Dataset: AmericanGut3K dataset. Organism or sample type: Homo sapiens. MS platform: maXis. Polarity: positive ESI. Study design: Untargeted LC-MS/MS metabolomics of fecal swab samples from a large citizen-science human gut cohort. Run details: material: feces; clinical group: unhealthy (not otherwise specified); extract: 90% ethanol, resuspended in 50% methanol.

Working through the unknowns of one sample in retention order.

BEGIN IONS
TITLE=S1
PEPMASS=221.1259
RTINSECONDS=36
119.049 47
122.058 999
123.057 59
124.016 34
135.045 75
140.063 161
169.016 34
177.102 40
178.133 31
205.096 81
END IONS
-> The ion is C10H18N2NaO2+. A better scan would help confirm this.
Fragment ions: 122.058 C5H9NNaO+ (loss of C5H9NO) | 119.049 C8H7O+

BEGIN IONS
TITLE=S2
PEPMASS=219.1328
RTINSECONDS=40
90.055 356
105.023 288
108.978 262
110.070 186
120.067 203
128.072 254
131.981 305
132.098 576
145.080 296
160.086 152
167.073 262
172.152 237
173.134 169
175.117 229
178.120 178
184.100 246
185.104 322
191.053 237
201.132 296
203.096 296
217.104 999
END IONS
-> Tentative composition C9H19N2O4+. A better scan would help confirm this.

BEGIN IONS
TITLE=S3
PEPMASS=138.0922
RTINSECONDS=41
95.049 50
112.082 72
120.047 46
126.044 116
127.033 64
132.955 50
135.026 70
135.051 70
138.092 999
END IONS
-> The ion is C8H12NO+. A better scan would help confirm this.

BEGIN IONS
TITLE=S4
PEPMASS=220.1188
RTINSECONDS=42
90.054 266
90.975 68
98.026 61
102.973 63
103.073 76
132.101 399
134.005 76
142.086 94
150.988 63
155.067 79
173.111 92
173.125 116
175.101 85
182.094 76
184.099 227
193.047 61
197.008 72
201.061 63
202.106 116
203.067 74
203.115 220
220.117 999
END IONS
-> [M+H]+ of C9H17NO5; best candidate, uncertain: pantothenic acid, CC(C)(CO)C(O)C(=O)NCCC(=O)O.

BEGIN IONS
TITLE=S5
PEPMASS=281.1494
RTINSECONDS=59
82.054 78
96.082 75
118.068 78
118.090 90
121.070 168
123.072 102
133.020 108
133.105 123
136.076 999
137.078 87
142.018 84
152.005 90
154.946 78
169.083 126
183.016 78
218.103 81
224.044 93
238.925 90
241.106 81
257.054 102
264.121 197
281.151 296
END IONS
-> Tentatively Tyrosyl-Valine, CC(C)C(NC(=O)C(N)Cc1ccc(O)cc1)C(=O)O or a related isomer (C14H20N2O4, [M+H]+).
Fragment ions: 281.151 C14H21N2O4+ (precursor) | 264.121 C14H18NO4+ (loss of NH3) | 136.076 C8H10NO+
Candidates for C14H20N2O4 [M+H]+, with the chance of each: 14% Tyrosyl-Valine, CC(C)C(NC(=O)C(N)Cc1ccc(O)cc1)C(=O)O | 86% none of these

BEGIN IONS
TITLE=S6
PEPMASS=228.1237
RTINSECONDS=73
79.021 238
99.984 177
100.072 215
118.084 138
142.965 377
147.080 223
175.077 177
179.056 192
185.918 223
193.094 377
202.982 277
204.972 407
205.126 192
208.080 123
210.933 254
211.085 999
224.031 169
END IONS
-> Tentative composition C11H18NO4+. A better scan would help confirm this. Much of the strong signal is not assigned to this ion.

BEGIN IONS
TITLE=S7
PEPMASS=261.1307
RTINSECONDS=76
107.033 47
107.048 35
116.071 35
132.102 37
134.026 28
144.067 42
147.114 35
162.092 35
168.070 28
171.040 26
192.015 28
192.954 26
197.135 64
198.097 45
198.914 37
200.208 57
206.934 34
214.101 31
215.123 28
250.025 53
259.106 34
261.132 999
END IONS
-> Tentative composition C10H22NaO6+. Another ion of the same compound would help confirm this.

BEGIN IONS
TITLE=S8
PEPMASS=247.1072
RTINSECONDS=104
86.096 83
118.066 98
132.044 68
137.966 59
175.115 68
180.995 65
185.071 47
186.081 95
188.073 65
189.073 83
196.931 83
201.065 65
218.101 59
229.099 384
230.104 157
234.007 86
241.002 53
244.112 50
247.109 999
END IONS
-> Ion C13H15N2O3+, likely [M+H]+ of C13H14N2O3; structure open.

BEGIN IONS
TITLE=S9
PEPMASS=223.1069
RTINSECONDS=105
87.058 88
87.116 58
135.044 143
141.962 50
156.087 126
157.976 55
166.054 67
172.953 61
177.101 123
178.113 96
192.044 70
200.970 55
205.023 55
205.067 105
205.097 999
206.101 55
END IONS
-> Ion C11H15N2O3+, likely [M+H]+ of C11H14N2O3; structure open.
Fragment ions: 205.097 C11H13N2O2+ (loss of H2O) | 177.101 C10H13N2O+ (loss of CH2O2) | 135.044 C8H7O2+ (loss of C3H8N2O)

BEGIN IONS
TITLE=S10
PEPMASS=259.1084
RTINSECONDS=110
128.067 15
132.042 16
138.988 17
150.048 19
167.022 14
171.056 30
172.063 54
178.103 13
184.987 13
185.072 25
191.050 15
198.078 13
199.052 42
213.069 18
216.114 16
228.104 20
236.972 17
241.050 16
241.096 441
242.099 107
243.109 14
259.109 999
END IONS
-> Candidate ion formulas, none certain: C14H15N2O3+, score 0.72. If right, neutral C14H14N2O3, [M+H]+. If C14H15N2O3+: peaks explained: 241.096 C14H13N2O2+, 185.072 C11H9N2O+.

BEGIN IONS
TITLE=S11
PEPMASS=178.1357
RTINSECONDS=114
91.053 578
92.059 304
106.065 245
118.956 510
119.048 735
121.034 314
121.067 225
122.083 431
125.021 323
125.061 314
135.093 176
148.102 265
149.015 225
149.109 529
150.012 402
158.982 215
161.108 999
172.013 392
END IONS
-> By mass alone: 106.065 C7H8N+.

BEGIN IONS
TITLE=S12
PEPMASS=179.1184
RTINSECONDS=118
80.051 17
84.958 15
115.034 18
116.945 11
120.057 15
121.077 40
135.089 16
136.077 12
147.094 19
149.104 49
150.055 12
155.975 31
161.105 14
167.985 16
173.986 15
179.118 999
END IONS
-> Tentative composition C10H15N2O+.

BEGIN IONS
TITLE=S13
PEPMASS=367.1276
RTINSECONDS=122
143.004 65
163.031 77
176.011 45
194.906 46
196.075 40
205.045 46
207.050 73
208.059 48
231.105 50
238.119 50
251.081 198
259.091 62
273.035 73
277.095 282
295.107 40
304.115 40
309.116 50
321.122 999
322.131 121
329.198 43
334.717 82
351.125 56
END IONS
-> Tentative composition C20H19N2O5+.
Fragment ions: 322.131 C19H18N2O3+• | 321.122 C19H17N2O3+ (loss of CH2O2) | 295.107 C17H15N2O3+ (loss of C3H4O2) | 277.095 C17H13N2O2+ (loss of C3H6O3) | 251.081 C15H11N2O2+ | 208.059 C10H10NO4+ | 196.075 C13H10NO+

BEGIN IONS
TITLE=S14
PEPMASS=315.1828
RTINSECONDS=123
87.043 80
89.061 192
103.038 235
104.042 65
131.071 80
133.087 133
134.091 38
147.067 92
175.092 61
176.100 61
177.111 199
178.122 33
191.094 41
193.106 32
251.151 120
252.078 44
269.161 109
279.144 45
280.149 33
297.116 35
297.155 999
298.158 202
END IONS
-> Probably not a sample metabolite as such: magnesium adduct ion, MgC15H31O3S+.

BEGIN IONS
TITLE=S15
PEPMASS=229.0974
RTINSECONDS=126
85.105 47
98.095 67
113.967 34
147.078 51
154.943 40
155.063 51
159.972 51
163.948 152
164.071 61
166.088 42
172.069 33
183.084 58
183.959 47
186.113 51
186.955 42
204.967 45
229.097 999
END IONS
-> The ion is C13H13N2O2+. A better scan would help confirm this.

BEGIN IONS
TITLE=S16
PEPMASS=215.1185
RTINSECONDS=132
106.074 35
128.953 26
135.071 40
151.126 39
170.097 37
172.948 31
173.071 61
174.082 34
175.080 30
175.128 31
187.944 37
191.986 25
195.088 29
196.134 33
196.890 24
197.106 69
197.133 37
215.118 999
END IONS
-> Tentative composition C13H15N2O+. A better scan would help confirm this.

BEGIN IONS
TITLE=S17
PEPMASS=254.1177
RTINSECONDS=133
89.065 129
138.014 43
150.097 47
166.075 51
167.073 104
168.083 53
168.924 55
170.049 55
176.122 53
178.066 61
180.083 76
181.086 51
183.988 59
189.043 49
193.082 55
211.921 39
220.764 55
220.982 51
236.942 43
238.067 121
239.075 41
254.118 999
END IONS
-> Tentative composition C16H16NO2+.

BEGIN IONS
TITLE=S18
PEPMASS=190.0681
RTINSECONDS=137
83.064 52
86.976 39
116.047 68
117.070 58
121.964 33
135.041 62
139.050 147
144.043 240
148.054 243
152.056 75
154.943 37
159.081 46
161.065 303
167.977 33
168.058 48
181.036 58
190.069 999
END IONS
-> By mass alone: 117.070 C9H9+.

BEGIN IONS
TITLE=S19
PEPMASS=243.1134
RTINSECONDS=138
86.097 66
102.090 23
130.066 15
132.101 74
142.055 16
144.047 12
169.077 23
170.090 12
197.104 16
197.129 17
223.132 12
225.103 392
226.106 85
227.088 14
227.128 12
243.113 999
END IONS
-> Tentative composition C14H15N2O2+. A better scan would help confirm this.
Fragment ions: 243.113 C14H15N2O2+ (precursor) | 225.103 C14H13N2O+ (loss of H2O)

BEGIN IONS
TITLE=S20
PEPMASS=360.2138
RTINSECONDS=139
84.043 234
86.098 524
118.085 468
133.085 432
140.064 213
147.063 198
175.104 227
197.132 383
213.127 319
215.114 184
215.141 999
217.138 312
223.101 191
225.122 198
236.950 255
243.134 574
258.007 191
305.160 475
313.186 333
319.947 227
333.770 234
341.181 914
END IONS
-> Tentative composition C16H30N3O6+. A better scan would help confirm this.

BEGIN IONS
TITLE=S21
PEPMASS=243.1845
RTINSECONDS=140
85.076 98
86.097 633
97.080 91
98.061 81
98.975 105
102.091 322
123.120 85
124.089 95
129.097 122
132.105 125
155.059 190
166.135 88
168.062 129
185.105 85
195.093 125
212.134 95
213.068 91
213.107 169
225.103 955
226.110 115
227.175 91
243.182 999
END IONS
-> By mass alone: 86.097 C5H12N+, 85.076 C4H9N2+. Possible markers: 86.097 (leucine or isoleucine immonium).

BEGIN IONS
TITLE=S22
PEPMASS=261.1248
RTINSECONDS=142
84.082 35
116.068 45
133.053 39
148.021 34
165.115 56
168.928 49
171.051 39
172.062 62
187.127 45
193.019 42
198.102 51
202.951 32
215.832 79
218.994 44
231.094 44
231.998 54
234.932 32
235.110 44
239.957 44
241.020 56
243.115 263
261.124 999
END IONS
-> Tentative composition C14H17N2O3+. A better scan would help confirm this.
